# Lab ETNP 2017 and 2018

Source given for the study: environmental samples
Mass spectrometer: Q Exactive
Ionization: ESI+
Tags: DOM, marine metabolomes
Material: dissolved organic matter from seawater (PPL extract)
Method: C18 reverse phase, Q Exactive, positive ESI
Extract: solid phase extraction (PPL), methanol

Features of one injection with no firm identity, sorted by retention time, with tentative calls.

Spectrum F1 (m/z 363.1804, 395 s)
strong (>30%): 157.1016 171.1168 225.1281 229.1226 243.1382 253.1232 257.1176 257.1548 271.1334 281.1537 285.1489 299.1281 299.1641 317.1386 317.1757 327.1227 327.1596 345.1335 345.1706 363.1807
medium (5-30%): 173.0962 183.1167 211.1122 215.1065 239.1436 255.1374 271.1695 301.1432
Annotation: Likely formula C20H26O6 ([M+H]+, ion C20H27O6+).
Peaks:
- m/z 157.1016 C12H13+
- m/z 171.1168 C13H15+
- m/z 173.0962 C12H13O+
- m/z 183.1167 C14H15+
- m/z 211.1122 C15H15O+
- m/z 215.1065 C14H15O2+
- m/z 225.1281 C16H17O+
- m/z 229.1226 C15H17O2+
- m/z 239.1436 C17H19O+
- m/z 243.1382 C16H19O2+
- m/z 253.1232 C17H17O2+
- m/z 255.1374 C17H19O2+
- m/z 257.1176 C16H17O3+
- m/z 257.1548 C17H21O2+
- m/z 271.1334 C17H19O3+ (loss of C3H8O3)
- m/z 271.1695 C18H23O2+ (loss of C2H4O4)
- m/z 281.1537 C19H21O2+ (loss of CH6O4)
- m/z 285.1489 C18H21O3+ (loss of C2H6O3)
- m/z 299.1281 C18H19O4+ (loss of C2H8O2)
- m/z 299.1641 C19H23O3+ (loss of CH2O2 + H2O)
- m/z 301.1432 C18H21O4+ (loss of C2H6O2)
- m/z 317.1386 C18H21O5+ (loss of C2H6O)
- m/z 317.1757 C19H25O4+ (loss of CH2O2)
- m/z 327.1596 C20H23O4+ (loss of 2 H2O)
- m/z 345.1706 C20H25O5+ (loss of H2O)
- m/z 363.1807 C20H27O6+ precursor

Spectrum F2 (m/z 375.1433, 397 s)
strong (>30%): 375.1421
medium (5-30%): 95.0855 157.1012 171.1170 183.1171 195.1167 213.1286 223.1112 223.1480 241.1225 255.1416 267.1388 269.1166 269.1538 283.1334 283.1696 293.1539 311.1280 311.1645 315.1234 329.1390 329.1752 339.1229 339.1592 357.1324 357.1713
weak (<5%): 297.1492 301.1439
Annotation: Composition C20H23O7+; not identified further. Possibly formed in the source.
Peaks:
- m/z 95.0855 C7H11+
- m/z 157.1012 C12H13+
- m/z 171.1170 C13H15+
- m/z 183.1171 C14H15+
- m/z 195.1167 C15H15+
- m/z 213.1286 C15H17O+
- m/z 223.1112 C16H15O+
- m/z 223.1480 C17H19+
- m/z 241.1225 C16H17O2+
- m/z 267.1388 C18H19O2+
- m/z 269.1166 C17H17O3+
- m/z 269.1538 C18H21O2+
- m/z 283.1334 C18H19O3+ (loss of C2H4O4)
- m/z 297.1492 C19H21O3+ (loss of CH2O4)
- m/z 301.1439 C18H21O4+ (loss of C2H2O3)
- m/z 311.1280 C19H19O4+ (loss of CH2O2 + H2O)
- m/z 315.1234 C18H19O5+ (loss of C2H4O2)
- m/z 329.1390 C19H21O5+ (loss of CH2O2)
- m/z 339.1229 C20H19O5+ (loss of 2 H2O)
- m/z 375.1421 C20H23O7+ precursor

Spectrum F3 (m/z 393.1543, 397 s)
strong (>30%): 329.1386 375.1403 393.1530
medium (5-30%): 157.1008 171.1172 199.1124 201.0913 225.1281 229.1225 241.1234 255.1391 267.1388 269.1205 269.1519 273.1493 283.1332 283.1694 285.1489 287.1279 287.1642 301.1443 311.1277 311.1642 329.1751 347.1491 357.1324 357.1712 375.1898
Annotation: Likely formula C20H24O8 ([M+H]+, ion C20H25O8+).
Peaks:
- m/z 157.1008 C12H13+
- m/z 171.1172 C13H15+
- m/z 199.1124 C14H15O+
- m/z 201.0913 C13H13O2+
- m/z 225.1281 C16H17O+
- m/z 229.1225 C15H17O2+
- m/z 241.1234 C16H17O2+
- m/z 255.1391 C17H19O2+
- m/z 267.1388 C18H19O2+
- m/z 273.1493 C17H21O3+
- m/z 283.1332 C18H19O3+
- m/z 285.1489 C18H21O3+
- m/z 287.1279 C17H19O4+
- m/z 287.1642 C18H23O3+
- m/z 301.1443 C18H21O4+ (loss of C2H4O4)
- m/z 311.1277 C19H19O4+ (loss of CH6O4)
- m/z 329.1386 C19H21O5+ (loss of CH2O2 + H2O)
- m/z 347.1491 C19H23O6+ (loss of CH2O2)
- m/z 393.1530 C20H25O8+ precursor

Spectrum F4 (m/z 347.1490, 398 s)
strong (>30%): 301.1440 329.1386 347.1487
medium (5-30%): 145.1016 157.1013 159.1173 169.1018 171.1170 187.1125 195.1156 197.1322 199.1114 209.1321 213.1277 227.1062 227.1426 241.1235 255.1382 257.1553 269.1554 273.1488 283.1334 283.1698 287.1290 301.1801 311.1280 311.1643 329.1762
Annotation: Likely formula C19H22O6 ([M+H]+, ion C19H23O6+).
Ranked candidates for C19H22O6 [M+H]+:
- Gibberellic acid, C=C1CC23CC1(O)CCC2C12C=CC(O)C(C)(C(=O)O1)C2C3C(=O)O: 17%
- Ponalactone A, CC(C)C1OC(=O)C=C2C1=CC1OC(=O)C3(C)C(O)C4OC4C2(C)C13: 6%
- other: 77%
Peaks:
- m/z 145.1016 C11H13+
- m/z 157.1013 C12H13+
- m/z 159.1173 C12H15+
- m/z 169.1018 C13H13+
- m/z 171.1170 C13H15+
- m/z 187.1125 C13H15O+
- m/z 197.1322 C15H17+
- m/z 199.1114 C14H15O+
- m/z 209.1321 C16H17+
- m/z 213.1277 C15H17O+
- m/z 227.1062 C15H15O2+
- m/z 227.1426 C16H19O+
- m/z 241.1235 C16H17O2+
- m/z 255.1382 C17H19O2+ (loss of C2H4O4)
- m/z 273.1488 C17H21O3+ (loss of C2H2O3)
- m/z 283.1334 C18H19O3+ (loss of CH2O2 + H2O)
- m/z 287.1290 C17H19O4+ (loss of C2H4O2)
- m/z 301.1440 C18H21O4+ (loss of CH2O2)
- m/z 311.1280 C19H19O4+ (loss of 2 H2O)
- m/z 329.1386 C19H21O5+ (loss of H2O)
- m/z 347.1487 C19H23O6+ precursor

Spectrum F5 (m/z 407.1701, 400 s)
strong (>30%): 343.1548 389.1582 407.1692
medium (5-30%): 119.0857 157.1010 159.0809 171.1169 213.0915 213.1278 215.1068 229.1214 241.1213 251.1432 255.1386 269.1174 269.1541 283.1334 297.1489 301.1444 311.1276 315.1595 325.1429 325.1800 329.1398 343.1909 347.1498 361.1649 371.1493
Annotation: Likely formula C21H26O8 ([M+H]+, ion C21H27O8+).
Peaks:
- m/z 119.0857 C9H11+
- m/z 157.1010 C12H13+
- m/z 159.0809 C11H11O+
- m/z 171.1169 C13H15+
- m/z 213.0915 C14H13O2+
- m/z 213.1278 C15H17O+
- m/z 215.1068 C14H15O2+
- m/z 251.1432 C18H19O+
- m/z 255.1386 C17H19O2+
- m/z 269.1174 C17H17O3+
- m/z 269.1541 C18H21O2+
- m/z 283.1334 C18H19O3+
- m/z 297.1489 C19H21O3+
- m/z 301.1444 C18H21O4+
- m/z 311.1276 C19H19O4+ (loss of C2H8O4)
- m/z 315.1595 C19H23O4+ (loss of C2H4O4)
- m/z 325.1429 C20H21O4+ (loss of CH6O4)
- m/z 329.1398 C19H21O5+ (loss of C2H6O3)
- m/z 343.1548 C20H23O5+ (loss of CH2O2 + H2O)
- m/z 347.1498 C19H23O6+ (loss of C2H4O2)
- m/z 361.1649 C20H25O6+ (loss of CH2O2)
- m/z 371.1493 C21H23O6+ (loss of 2 H2O)
- m/z 407.1692 C21H27O8+ precursor

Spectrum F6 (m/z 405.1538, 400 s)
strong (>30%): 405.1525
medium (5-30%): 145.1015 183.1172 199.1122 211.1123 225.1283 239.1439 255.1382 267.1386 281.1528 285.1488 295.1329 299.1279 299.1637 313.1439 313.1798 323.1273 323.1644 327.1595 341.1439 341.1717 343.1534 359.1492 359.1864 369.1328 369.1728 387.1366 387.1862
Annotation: Best ion formula, uncertain: C21H25O8+. Possibly formed in the source.
Peaks:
- m/z 145.1015 C11H13+
- m/z 183.1172 C14H15+
- m/z 199.1122 C14H15O+
- m/z 211.1123 C15H15O+
- m/z 225.1283 C16H17O+
- m/z 239.1439 C17H19O+
- m/z 255.1382 C17H19O2+
- m/z 267.1386 C18H19O2+
- m/z 285.1488 C18H21O3+
- m/z 295.1329 C19H19O3+
- m/z 299.1279 C18H19O4+
- m/z 299.1637 C19H23O3+
- m/z 313.1439 C19H21O4+ (loss of C2H4O4)
- m/z 323.1273 C20H19O4+ (loss of CH6O4)
- m/z 327.1595 C20H23O4+ (loss of CH2O4)
- m/z 343.1534 C20H23O5+ (loss of CH2O3)
- m/z 359.1492 C20H23O6+ (loss of CH2O2)
- m/z 369.1328 C21H21O6+ (loss of 2 H2O)
- m/z 405.1525 C21H25O8+ precursor

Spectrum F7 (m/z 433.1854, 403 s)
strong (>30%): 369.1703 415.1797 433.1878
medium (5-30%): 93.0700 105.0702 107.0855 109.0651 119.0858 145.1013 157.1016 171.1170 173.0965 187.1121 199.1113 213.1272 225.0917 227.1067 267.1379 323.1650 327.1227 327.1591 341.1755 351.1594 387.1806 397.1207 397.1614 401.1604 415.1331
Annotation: Best ion formula, uncertain: C23H29O8+.
Peaks:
- m/z 93.0700 C7H9+
- m/z 105.0702 C8H9+
- m/z 107.0855 C8H11+
- m/z 109.0651 C7H9O+
- m/z 119.0858 C9H11+
- m/z 145.1013 C11H13+
- m/z 157.1016 C12H13+
- m/z 171.1170 C13H15+
- m/z 173.0965 C12H13O+
- m/z 187.1121 C13H15O+
- m/z 199.1113 C14H15O+
- m/z 213.1272 C15H17O+
- m/z 225.0917 C15H13O2+
- m/z 227.1067 C15H15O2+
- m/z 267.1379 C18H19O2+
- m/z 323.1650 C21H23O3+
- m/z 327.1227 C19H19O5+
- m/z 327.1591 C20H23O4+
- m/z 341.1755 C21H25O4+ (loss of C2H4O4)
- m/z 351.1594 C22H23O4+ (loss of CH6O4)
- m/z 369.1703 C22H25O5+ (loss of CH2O2 + H2O)
- m/z 387.1806 C22H27O6+ (loss of CH2O2)
- m/z 401.1604 C22H25O7+ (loss of CH4O)
- m/z 433.1878 C23H29O8+ precursor

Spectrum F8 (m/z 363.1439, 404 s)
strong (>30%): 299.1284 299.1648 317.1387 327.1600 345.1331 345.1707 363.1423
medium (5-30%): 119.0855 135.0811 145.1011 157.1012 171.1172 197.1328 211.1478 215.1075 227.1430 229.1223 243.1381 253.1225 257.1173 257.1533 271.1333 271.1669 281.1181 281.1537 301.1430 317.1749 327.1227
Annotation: Likely formula C19H22O7 ([M+H]+, ion C19H23O7+).
Peaks:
- m/z 119.0855 C9H11+
- m/z 135.0811 C9H11O+
- m/z 145.1011 C11H13+
- m/z 157.1012 C12H13+
- m/z 171.1172 C13H15+
- m/z 197.1328 C15H17+
- m/z 211.1478 C16H19+
- m/z 215.1075 C14H15O2+
- m/z 227.1430 C16H19O+
- m/z 229.1223 C15H17O2+
- m/z 243.1381 C16H19O2+
- m/z 253.1225 C17H17O2+
- m/z 257.1173 C16H17O3+
- m/z 257.1533 C17H21O2+
- m/z 271.1333 C17H19O3+ (loss of C2H4O4)
- m/z 281.1181 C18H17O3+ (loss of CH6O4)
- m/z 299.1284 C18H19O4+ (loss of CH2O2 + H2O)
- m/z 301.1430 C18H21O4+ (loss of CH2O3)
- m/z 317.1387 C18H21O5+ (loss of CH2O2)
- m/z 327.1227 C19H19O5+ (loss of 2 H2O)
- m/z 345.1331 C19H21O6+ (loss of H2O)
- m/z 363.1423 C19H23O7+ precursor
